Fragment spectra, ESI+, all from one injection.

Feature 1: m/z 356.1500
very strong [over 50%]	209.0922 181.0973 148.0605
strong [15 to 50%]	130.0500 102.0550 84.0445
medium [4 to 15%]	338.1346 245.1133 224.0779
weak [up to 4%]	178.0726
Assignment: By mass alone: 130.0500 C5H8NO3+, 102.0550 C4H8NO2+, 84.0445 C4H6NO+. No formula scored well. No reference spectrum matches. Elutes at 35 s.

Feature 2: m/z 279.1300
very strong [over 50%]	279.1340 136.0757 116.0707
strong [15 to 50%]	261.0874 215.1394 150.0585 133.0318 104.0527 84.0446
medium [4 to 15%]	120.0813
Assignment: By mass alone: 136.0757 C8H10NO+, 116.0707 C5H10NO2+, 84.0446 C4H6NO+. No formula scored well. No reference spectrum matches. Elutes at 35 s.

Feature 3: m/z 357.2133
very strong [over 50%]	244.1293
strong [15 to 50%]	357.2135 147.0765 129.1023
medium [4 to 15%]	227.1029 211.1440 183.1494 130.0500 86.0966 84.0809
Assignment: [M+H]+ of C16H28N4O5; a weak lead is Ile-Pro-Gln, CCC(C)C(N)C(=O)N1CCCC1C(=O)NC(CCC(N)=O)C(=O)O or something close to it. Confidence 0.52. Elutes at 38 s.
Candidates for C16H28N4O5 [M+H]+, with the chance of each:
Ile-Pro-Gln, CCC(C)C(N)C(=O)N1CCCC1C(=O)NC(CCC(N)=O)C(=O)O, p=0.38
Leu-Pro-Gln, CC(C)CC(N)C(=O)N1CCCC1C(=O)NC(CCC(N)=O)C(=O)O, p=0.20
other, p=0.42
Peak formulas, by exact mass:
84.0809: C5H10N+
86.0966: C5H12N+
129.1023: C6H13N2O+
130.0500: C5H8NO3+
147.0765: C5H11N2O3+
183.1494: C10H19N2O+
211.1440: C11H19N2O2+
227.1029: C10H15N2O4+
244.1293: C10H18N3O4+
357.2135: C16H29N4O5+ (precursor)

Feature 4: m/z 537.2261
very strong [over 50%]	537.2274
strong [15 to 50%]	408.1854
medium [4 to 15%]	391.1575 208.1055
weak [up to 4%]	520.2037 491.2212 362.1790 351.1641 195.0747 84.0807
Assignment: C21H34N6NaO9+; most likely C21H34N6O9 as [M+Na]+. No structure assigned. Likely class: Carboxylic acids and derivatives. Confidence 0.89. Elutes at 48 s.
Peak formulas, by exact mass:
84.0807: C5H10N+
195.0747: C7H12N2NaO3+
208.1055: C8H15N3NaO2+
408.1854: C16H27N5NaO6+
491.2212: C20H32N6NaO7+
520.2037: C21H31N5NaO9+
537.2274: C21H34N6NaO9+ (precursor)

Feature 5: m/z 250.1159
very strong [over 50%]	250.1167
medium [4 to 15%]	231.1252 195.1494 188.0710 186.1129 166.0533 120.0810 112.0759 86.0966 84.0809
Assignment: By mass alone: 120.0810 C8H10N+, 112.0759 C6H10NO+, 86.0966 C5H12N+, 84.0809 C5H10N+. No formula scored well. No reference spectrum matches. Elutes at 62 s.

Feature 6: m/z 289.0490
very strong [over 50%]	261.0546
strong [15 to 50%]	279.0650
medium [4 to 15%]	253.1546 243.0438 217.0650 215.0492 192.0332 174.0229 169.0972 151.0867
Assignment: Mass differences fit CO to 261.0546. By mass alone: 169.0972 C8H13N2O2+, 151.0867 C8H11N2O+. No formula scored well. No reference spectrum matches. Elutes at 64 s.

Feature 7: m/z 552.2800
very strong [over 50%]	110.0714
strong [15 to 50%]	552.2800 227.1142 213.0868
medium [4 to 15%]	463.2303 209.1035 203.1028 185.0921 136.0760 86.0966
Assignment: Best ion formula, uncertain: C24H38N7O8+. Likely class: Polypeptides. Confidence 0.82. Elutes at 92 s.
Peak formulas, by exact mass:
86.0966: C5H12N+
110.0714: C5H8N3+
136.0760: C8H10NO+
185.0921: C8H13N2O3+
203.1028: C8H15N2O4+
209.1035: C9H13N4O2+
213.0868: C9H13N2O4+
227.1142: C9H15N4O3+
463.2303: C21H31N6O6+
552.2800: C24H38N7O8+ (precursor)

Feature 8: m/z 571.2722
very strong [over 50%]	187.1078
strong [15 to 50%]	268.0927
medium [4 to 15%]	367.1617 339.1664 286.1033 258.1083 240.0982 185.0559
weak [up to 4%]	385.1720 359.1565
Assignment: C24H39N6O10+; most likely C24H38N6O10 as [M+H]+. No structure assigned. Confidence 0.83. Elutes at 93 s.
Peak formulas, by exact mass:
185.0559: C7H9N2O4+
187.1078: C8H15N2O3+
240.0982: C10H14N3O4+
258.1083: C10H16N3O5+
268.0927: C11H14N3O5+
286.1033: C11H16N3O6+

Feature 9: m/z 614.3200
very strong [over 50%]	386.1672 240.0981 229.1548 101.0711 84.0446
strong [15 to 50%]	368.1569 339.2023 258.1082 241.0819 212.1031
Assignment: By mass alone: 101.0711 C4H9N2O+, 84.0446 C4H6NO+. No formula scored well. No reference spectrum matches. Elutes at 95 s.

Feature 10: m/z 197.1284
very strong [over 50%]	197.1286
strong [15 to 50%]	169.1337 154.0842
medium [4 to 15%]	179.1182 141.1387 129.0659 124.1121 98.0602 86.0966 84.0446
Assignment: Ion formula C10H17N2O2+; adduct and structure open. Confidence 1.00. Elutes at 101 s.
Peak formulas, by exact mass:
84.0446: C4H6NO+
86.0966: C5H12N+
98.0602: C5H8NO+
124.1121: C8H14N+
129.0659: C5H9N2O2+
141.1387: C8H17N2+
169.1337: C9H17N2O+
179.1182: C10H15N2O+
197.1286: C10H17N2O2+ (precursor)

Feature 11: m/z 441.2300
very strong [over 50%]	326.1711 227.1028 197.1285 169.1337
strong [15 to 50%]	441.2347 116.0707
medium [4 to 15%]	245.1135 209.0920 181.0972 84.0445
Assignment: By mass alone: 169.1337 C9H17N2O+, 116.0707 C5H10NO2+, 84.0445 C4H6NO+. No formula scored well. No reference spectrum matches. Elutes at 103 s.

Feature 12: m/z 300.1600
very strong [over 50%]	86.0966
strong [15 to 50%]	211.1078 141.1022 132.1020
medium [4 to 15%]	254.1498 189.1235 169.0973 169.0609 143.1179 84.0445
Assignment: By mass alone: 143.1179 C7H15N2O+, 141.1022 C7H13N2O+, 132.1020 C6H14NO2+, 86.0966 C5H12N+, 84.0445 C4H6NO+. No formula scored well. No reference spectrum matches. Elutes at 108 s.

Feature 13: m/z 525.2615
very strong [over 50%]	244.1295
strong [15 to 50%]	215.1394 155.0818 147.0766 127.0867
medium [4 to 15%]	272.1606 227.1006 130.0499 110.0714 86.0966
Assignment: By mass alone: 155.0818 C7H11N2O2+, 147.0766 C5H11N2O3+, 130.0499 C5H8NO3+, 127.0867 C6H11N2O+, 110.0714 C5H8N3+, 86.0966 C5H12N+. No formula scored well. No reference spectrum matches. Elutes at 119 s.

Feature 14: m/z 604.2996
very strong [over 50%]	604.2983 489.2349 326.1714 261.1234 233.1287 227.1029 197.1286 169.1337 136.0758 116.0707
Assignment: [M+H]+ of C29H41N5O9; probably beta-casochemotide-1, CC(C)C(NC(=O)C1CCCN1C(=O)C(N)Cc1ccc(O)cc1)C(=O)NC(CCC(=O)O)C(=O)N1CCCC1C(=O)O or a near isomer. Likely class: Polypeptides. Confidence 0.79. Elutes at 121 s.
Candidates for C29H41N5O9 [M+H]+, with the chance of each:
beta-casochemotide-1, CC(C)C(NC(=O)C1CCCN1C(=O)C(N)Cc1ccc(O)cc1)C(=O)NC(CCC(=O)O)C(=O)N1CCCC1C(=O)O, p=0.79
other, p=0.21
Peak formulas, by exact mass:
116.0707: C5H10NO2+
136.0758: C8H10NO+
169.1337: C9H17N2O+
197.1286: C10H17N2O2+
227.1029: C10H15N2O4+
233.1287: C13H17N2O2+
261.1234: C14H17N2O3+
326.1714: C15H24N3O5+
489.2349: C24H33N4O7+
604.2983: C29H42N5O9+ (precursor)

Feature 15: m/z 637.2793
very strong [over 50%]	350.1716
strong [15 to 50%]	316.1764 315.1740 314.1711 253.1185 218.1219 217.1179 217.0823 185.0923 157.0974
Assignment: By mass alone: 157.0974 C7H13N2O2+. No formula scored well. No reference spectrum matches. Elutes at 130 s.

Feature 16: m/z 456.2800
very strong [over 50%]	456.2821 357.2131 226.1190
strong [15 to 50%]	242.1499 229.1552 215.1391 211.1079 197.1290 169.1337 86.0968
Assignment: By mass alone: 169.1337 C9H17N2O+, 86.0968 C5H12N+. No formula scored well. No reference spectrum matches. Elutes at 132 s.

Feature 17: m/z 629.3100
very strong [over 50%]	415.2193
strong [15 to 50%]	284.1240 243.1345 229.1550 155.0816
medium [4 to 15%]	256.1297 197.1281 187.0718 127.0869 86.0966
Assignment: By mass alone: 155.0816 C7H11N2O2+, 127.0869 C6H11N2O+, 86.0966 C5H12N+. No formula scored well. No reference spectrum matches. Elutes at 134 s.

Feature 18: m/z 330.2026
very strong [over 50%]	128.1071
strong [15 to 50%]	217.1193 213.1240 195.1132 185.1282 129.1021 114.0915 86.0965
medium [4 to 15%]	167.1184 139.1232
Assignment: C15H28N3O5+; most likely C15H27N3O5 as [M+H]+. No structure assigned. Likely class: Carboxylic acids and derivatives. Confidence 0.83. Elutes at 136 s.
Peak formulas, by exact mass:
86.0965: C5H12N+
114.0915: C6H12NO+
128.1071: C7H14NO+
129.1021: C6H13N2O+
139.1232: C8H15N2+
167.1184: C9H15N2O+
185.1282: C9H17N2O2+
195.1132: C10H15N2O2+
213.1240: C10H17N2O3+
217.1193: C9H17N2O4+

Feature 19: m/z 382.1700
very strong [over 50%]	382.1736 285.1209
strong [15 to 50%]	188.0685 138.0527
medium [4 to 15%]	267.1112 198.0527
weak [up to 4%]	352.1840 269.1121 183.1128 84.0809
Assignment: Tentative formulas, best first: C15H28NO10+ (86% of fragment height). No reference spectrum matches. Elutes at 139 s.

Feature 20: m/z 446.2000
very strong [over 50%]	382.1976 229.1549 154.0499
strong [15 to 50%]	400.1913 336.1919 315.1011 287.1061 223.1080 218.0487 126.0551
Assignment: By mass alone: 154.0499 C7H8NO3+, 126.0551 C6H8NO2+. No formula scored well. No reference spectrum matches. Elutes at 139 s.

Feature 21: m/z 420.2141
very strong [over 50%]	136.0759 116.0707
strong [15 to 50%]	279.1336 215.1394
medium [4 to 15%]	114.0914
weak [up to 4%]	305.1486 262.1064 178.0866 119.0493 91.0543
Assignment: Best ion formula, uncertain: C21H30N3O6+. Confidence 0.51. Elutes at 143 s.
Peak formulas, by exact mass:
114.0914: C6H12NO+
116.0707: C5H10NO2+
136.0759: C8H10NO+
215.1394: C10H19N2O3+
279.1336: C14H19N2O4+

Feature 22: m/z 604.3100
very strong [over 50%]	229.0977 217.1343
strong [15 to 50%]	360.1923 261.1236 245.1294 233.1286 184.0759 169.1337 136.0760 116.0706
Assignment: By mass alone: 169.1337 C9H17N2O+, 136.0760 C8H10NO+, 116.0706 C5H10NO2+. No formula scored well. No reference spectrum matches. Elutes at 145 s.

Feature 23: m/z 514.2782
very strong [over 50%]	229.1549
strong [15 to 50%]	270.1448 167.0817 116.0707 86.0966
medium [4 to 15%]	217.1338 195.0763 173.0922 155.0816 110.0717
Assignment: By mass alone: 173.0922 C7H13N2O3+, 167.0817 C8H11N2O2+, 155.0816 C7H11N2O2+, 116.0707 C5H10NO2+, 86.0966 C5H12N+. No formula scored well. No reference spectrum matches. Elutes at 145 s.

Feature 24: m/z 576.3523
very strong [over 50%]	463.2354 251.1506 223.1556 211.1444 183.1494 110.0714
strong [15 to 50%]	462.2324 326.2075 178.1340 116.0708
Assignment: C28H46N7O6+; most likely C28H45N7O6 as [M+H]+. No structure assigned. Likely class: Polypeptides. Confidence 0.95. Elutes at 148 s.
Candidates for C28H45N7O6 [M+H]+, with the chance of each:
CC(C)CC(NC(=O)C1CCCN1C(=O)C(CC(C)C)NC(=O)C(N)Cc1cnc[nH]1)C(=O)N1CCCC1C(=O)O, p=0.30
CC(C)CC(N)C(=O)NC(Cc1cnc[nH]1)C(=O)N1CCCC1C(=O)NC(CC(C)C)C(=O)N1CCCC1C(=O)O (in silico), p=0.04
other, p=0.66
Peak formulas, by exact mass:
110.0714: C5H8N3+
116.0708: C5H10NO2+
178.1340: C10H16N3+
183.1494: C10H19N2O+
211.1444: C11H19N2O2+
223.1556: C11H19N4O+
251.1506: C12H19N4O2+
326.2075: C16H28N3O4+

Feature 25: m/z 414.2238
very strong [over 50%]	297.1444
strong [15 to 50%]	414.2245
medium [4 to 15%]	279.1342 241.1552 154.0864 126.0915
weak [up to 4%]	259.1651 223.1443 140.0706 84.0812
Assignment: Tentative formulas, best first: C19H32N3O7+ (100% of fragment height). If right, neutral C19H31N3O7, [M+H]+. If C19H32N3O7+: peaks explained: 297.1444 C14H21N2O5+, 279.1342 C14H19N2O4+, 241.1552 C12H21N2O3+, 154.0864 C8H12NO2+, 126.0915 C7H12NO+. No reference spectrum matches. Elutes at 151 s.

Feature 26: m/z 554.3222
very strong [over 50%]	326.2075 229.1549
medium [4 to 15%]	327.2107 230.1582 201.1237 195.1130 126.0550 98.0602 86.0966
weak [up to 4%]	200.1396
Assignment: By mass alone: 126.0550 C6H8NO2+. Tentative formulas, best first: C31H44N3O6+ (92% of fragment height). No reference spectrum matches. Elutes at 155 s.

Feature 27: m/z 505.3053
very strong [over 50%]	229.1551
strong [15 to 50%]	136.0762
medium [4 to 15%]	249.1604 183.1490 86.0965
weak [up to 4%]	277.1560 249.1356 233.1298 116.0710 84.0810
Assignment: By mass alone: 136.0762 C8H10NO+, 86.0965 C5H12N+. Tentative formulas, best first: C31H41N2O4+ (86% of fragment height). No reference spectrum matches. Elutes at 157 s.

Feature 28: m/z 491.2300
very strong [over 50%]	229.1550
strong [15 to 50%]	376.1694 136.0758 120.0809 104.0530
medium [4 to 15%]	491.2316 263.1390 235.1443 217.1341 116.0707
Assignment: By mass alone: 136.0758 C8H10NO+, 120.0809 C8H10N+, 116.0707 C5H10NO2+. No formula scored well. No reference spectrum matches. Elutes at 159 s.

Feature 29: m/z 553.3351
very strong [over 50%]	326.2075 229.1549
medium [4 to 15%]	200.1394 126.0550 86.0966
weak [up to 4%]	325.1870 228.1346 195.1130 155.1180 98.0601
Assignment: [M+H]+ of C26H44N6O7; a weak lead is CCC(C)C(NC(=O)C(N)CC(N)=O)C(=O)N1CCCC1C(=O)N1CCCC1C(=O)NC(CC(C)C)C(=O)O or something close to it. Likely class: Polypeptides. Confidence 0.53. Elutes at 161 s.
Candidates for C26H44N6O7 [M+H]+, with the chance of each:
CCC(C)C(NC(=O)C(N)CC(N)=O)C(=O)N1CCCC1C(=O)N1CCCC1C(=O)NC(CC(C)C)C(=O)O, p=0.30
CCC(C)C(NC(=O)C1CCCN1C(=O)C1CCCN1C(=O)C(NC(=O)C(N)CC(N)=O)C(C)CC)C(=O)O (in silico), p=0.10
other, p=0.60
Peak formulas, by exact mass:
86.0966: C5H12N+
126.0550: C6H8NO2+
200.1394: C9H18N3O2+
229.1549: C11H21N2O3+
326.2075: C16H28N3O4+

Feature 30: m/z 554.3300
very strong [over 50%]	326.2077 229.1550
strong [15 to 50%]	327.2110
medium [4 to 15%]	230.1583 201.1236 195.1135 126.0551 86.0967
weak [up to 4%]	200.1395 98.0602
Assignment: By mass alone: 126.0551 C6H8NO2+, 86.0967 C5H12N+. No formula scored well. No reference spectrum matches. Elutes at 163 s.

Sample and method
Source: Bacillus
Mass spectrometer: Q Exactive
Setting: 37 C incubation
Strain: 6639
Medium: M solid medium
Study: Bacillus 6639
